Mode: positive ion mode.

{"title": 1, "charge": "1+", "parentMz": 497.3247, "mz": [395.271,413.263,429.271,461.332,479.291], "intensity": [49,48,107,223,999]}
Composition C31H45O5+; not identified further. This scan alone may not settle the call. Much of the strong signal is not assigned to this ion. It comes off at 4.5 min.

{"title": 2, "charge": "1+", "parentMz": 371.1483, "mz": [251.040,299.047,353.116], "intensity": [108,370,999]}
Composition C21H23O6+; not identified further. This scan alone may not settle the call. Much of the strong signal is not assigned to this ion. It comes off at 3.7 min.

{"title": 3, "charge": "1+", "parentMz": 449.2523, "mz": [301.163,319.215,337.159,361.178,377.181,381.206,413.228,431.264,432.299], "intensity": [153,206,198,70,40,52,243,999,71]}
Composition C25H37O7+; not identified further. This scan alone may not settle the call. Much of the strong signal is not assigned to this ion. It comes off at 4.5 min.

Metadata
Source given for the study: soil microbial community
Instrument: LTQ Orbitrap Velos Pro
Study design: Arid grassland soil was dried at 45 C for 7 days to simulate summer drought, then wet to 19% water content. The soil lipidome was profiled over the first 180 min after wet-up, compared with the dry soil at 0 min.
Material: arid grassland soil
Time: 90 min after wet-up
Treatment: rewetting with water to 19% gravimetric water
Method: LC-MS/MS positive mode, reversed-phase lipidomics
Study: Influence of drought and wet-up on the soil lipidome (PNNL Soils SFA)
Keywords: soil lipidomics, drought, wet-up
